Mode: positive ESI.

{"spectrum": "S1", "charge": "1+", "precursorMz": 490.2880, "peak_mz": [81.0705, 86.0972, 89.0604, 93.0705, 95.0499, 95.0860, 104.1075, 107.0859, 109.0655, 109.1018, 119.0855, 121.0653, 121.1018, 133.0861, 133.1013, 137.0966, 145.1016, 146.9815, 159.1171, 335.1604, 431.2179, 490.2947], "intensity": [160, 149, 229, 195, 140, 177, 1000, 225, 159, 157, 194, 166, 130, 178, 163, 135, 142, 173, 157, 142, 660, 147], "assignment": ["C6H9+", "C5H12N+", "C4H9O2+", "C7H9+", "C6H7O+", "C7H11+", "C5H14NO+", "C8H11+", "C7H9O+", "C8H13+", "C9H11+", "C8H9O+", "C9H13+", "C6H13O3+", "C10H13+", "C9H13O+", "C11H13+", "C2H5NaO4P+", "C12H15+", "C13H29NaO6P+", "C19H37NaO7P+ (C3H9N lost)", "C22H46NNaO7P+ (precursor)"]}
Call: Probably LPC 14:0, C22H46NO7P, as [M+Na]+. Confidence 0.71. Observed at 582 s.

{"spectrum": "S2", "charge": "1+", "precursorMz": 407.2433, "peak_mz": [81.0706, 109.0651, 133.1015, 135.0807, 145.1011, 157.1012, 199.1120, 213.1279, 231.1015, 241.1228, 255.1384, 269.1542, 287.1286, 297.1489, 298.1505, 301.1809, 311.2017, 315.1594, 329.1751, 329.2119, 339.1967, 357.2069], "intensity": [192, 207, 203, 196, 201, 189, 192, 208, 189, 204, 262, 246, 380, 260, 188, 473, 189, 284, 187, 400, 189, 1000], "assignment": ["C6H9+", "C7H9O+", "C10H13+", "C9H11O+", "C11H13+", "C12H13+", "C14H15O+", "C15H17O+", "C14H15O3+", "", "", "", "", "", "", "C19H25O3+", "C21H27O2+ (C2H8O4 lost)", "", "C20H25O4+ (C3H10O2 lost)", "C21H29O3+ (C2H6O3 lost)", "C22H27O3+ (CH8O3 lost)", "C22H29O4+ (CH6O2 lost)"]}
Call: C23H35O6+; most likely C23H34O6 as [M+H]+. No structure assigned. Confidence 0.83. Observed at 596 s.

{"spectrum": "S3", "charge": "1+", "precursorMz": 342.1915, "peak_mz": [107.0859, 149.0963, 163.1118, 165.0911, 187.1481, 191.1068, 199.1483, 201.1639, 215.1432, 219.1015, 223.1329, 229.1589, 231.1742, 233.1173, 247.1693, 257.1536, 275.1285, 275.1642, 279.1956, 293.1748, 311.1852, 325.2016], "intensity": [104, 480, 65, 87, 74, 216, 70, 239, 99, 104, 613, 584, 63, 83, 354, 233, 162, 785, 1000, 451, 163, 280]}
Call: Tentative composition C17H28NO6+. Observed at 598 s.

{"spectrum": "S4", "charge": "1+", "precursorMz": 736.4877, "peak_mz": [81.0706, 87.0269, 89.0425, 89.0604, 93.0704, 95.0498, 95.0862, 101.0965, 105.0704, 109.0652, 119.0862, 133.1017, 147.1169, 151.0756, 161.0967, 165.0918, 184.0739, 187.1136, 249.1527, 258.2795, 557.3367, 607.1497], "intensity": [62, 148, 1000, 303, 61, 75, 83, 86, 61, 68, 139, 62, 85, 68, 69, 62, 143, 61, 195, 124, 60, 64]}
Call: Low-mass fragments fit 165.0918 C10H13O2+, 147.1169 C11H15+, 133.1017 C10H13+, 119.0862 C9H11+, 109.0652 C7H9O+, 105.0704 C8H9+, 101.0965 C6H13O+, 95.0862 C7H11+, 95.0498 C6H7O+, 93.0704 C7H9+, 89.0604 C4H9O2+, 81.0706 C6H9+. Often a marker: 89.0604 (polyethylene glycol unit); isomers are possible. Observed at 599 s.

{"spectrum": "S5", "charge": "1+", "precursorMz": 620.4371, "peak_mz": [83.0861, 87.0269, 89.0426, 89.0603, 92.9833, 101.0965, 118.9986, 121.0142, 133.0682, 133.0859, 145.1223, 147.0297, 177.0941, 189.1482, 249.1517, 281.1245, 293.1787, 294.3155, 309.1556, 337.2047, 353.1822, 381.2299], "intensity": [51, 149, 1000, 333, 109, 102, 92, 142, 53, 73, 104, 101, 73, 74, 230, 57, 160, 84, 61, 119, 88, 61], "assignment": ["C6H11+", "", "", "C4H9O2+", "", "C6H13O+", "C3H3O5+", "C3H5O5+", "", "C6H13O3+", "C8H17O2+", "C5H7O5+", "", "C10H21O3+", "C18H19N+•", "C11H21O8+", "C20H23NO+•", "", "C13H25O8+", "C22H27NO2+•", "C15H29O9+", ""]}
Call: Tentative composition C32H62NO10+. This spectrum alone may not be enough to confirm it. Confidence 0.64. Observed at 623 s.

{"spectrum": "S6", "charge": "1+", "precursorMz": 278.2116, "peak_mz": [161.0964, 162.0996, 163.1119, 179.1068, 180.1103, 204.1112, 219.1745, 222.1219, 222.1486, 235.1694, 236.1728, 278.2138], "intensity": [51, 82, 137, 43, 95, 48, 1000, 52, 74, 104, 724, 60], "assignment": ["C11H13O+", "", "C11H15O+", "C11H15O2+ (C6H13N lost)", "", "", "C15H23O+ (C2H5NO lost)", "", "", "C15H23O2+ (C2H5N lost)", "", "C17H28NO2+ (precursor)"]}
Call: Tentative composition C17H28NO2+. Confidence 0.73. Observed at 623 s.

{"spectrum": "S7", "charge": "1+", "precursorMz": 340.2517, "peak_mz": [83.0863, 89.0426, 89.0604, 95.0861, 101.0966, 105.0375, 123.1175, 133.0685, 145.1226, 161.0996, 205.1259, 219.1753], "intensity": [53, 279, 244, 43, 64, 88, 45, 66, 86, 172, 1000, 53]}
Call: Low-mass fragments fit 101.0966 C6H13O+, 89.0604 C4H9O2+, 83.0863 C6H11+. Often a marker: 89.0604 (polyethylene glycol unit); isomers are possible. Observed at 624 s.

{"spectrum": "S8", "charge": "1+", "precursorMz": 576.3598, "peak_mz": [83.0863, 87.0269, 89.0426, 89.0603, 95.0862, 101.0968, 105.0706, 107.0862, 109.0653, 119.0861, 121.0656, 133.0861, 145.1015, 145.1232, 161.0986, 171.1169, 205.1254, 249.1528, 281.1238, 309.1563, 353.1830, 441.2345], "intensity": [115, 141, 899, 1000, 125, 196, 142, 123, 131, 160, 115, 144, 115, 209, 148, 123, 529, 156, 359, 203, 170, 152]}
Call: Low-mass fragments fit 171.1169 C13H15+, 145.1232 C8H17O2+, 145.1015 C11H13+, 133.0861 C6H13O3+, 121.0656 C8H9O+, 119.0861 C9H11+, 109.0653 C7H9O+, 107.0862 C8H11+, 105.0706 C8H9+, 101.0968 C6H13O+, 95.0862 C7H11+, 89.0603 C4H9O2+, 83.0863 C6H11+. Often a marker: 89.0603 (polyethylene glycol unit); isomers are possible. Observed at 629 s.

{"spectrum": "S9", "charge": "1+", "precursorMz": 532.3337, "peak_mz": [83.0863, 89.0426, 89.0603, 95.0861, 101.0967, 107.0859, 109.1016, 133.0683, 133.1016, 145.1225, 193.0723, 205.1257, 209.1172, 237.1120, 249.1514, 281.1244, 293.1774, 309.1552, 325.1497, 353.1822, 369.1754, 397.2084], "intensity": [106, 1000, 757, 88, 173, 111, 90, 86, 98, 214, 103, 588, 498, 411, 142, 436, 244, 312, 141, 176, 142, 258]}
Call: Low-mass fragments fit 145.1225 C8H17O2+, 133.1016 C10H13+, 109.1016 C8H13+, 107.0859 C8H11+, 101.0967 C6H13O+, 95.0861 C7H11+, 89.0603 C4H9O2+, 83.0863 C6H11+. Often a marker: 89.0603 (polyethylene glycol unit); isomers are possible. Observed at 631 s.

{"spectrum": "S10", "charge": "1+", "precursorMz": 293.1747, "peak_mz": [81.0705, 93.0705, 95.0860, 101.0602, 105.0704, 107.0861, 109.1014, 119.0859, 121.1016, 123.0807, 129.0550, 133.1015, 135.1172, 159.1172, 173.1329, 191.1072, 201.1644, 233.1537, 233.1905, 261.1498, 261.1829, 275.2009], "intensity": [343, 277, 539, 807, 265, 362, 405, 269, 427, 265, 916, 332, 316, 261, 261, 287, 254, 1000, 356, 920, 438, 387], "assignment": ["C6H9+", "C7H9+", "C7H11+", "C5H9O2+", "C8H9+", "C8H11+", "C8H13+", "C9H11+", "C9H13+", "C8H11O+", "C6H9O3+", "C10H13+", "C10H15+", "C12H15+", "C13H17+", "C12H15O2+", "C15H21+ (C2H4O4 lost)", "C15H21O2+ (C2H4O2 lost)", "", "C16H21O3+ (CH4O lost)", "", ""]}
Call: Composition C17H25O4+; not identified further. This scan alone may not settle the call. Confidence 0.97. Observed at 637 s.

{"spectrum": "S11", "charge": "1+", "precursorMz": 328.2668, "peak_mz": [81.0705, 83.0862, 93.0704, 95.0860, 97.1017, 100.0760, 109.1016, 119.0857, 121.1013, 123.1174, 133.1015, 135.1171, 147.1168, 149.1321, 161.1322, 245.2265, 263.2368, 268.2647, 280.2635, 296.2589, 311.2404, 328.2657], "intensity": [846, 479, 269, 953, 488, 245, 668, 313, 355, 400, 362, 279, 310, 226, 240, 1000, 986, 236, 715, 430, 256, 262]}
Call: Mass differences fit NH3 to 311.2404, CH4S to 280.2635. Low-mass fragments fit 123.1174 C9H15+, 121.1013 C9H13+, 119.0857 C9H11+, 109.1016 C8H13+, 100.0760 C5H10NO+, 97.1017 C7H13+, 95.0860 C7H11+, 93.0704 C7H9+, 83.0862 C6H11+, 81.0705 C6H9+. Observed at 661 s.

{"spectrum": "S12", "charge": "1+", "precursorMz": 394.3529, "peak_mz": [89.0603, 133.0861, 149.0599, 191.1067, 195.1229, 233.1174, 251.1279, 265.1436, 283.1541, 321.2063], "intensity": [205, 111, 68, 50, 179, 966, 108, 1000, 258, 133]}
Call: C21H48NO5+; most likely C21H44O5 as [M+NH4]+. No structure assigned. Some main peaks are unassigned, so the spectrum may be mixed. Observed at 664 s.

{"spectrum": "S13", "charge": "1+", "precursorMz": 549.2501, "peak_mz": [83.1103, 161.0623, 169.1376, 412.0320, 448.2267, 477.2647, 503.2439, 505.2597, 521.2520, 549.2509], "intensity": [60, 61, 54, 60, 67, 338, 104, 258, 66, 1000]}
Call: Composition C33H33N4O4+; not identified further. Observed at 684 s.

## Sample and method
Source given for the study: environmental samples
Instrument: Q Exactive
Setting: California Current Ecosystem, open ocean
Extract: solid-phase extraction, PPL cartridge
Material: seawater dissolved organic matter
Title: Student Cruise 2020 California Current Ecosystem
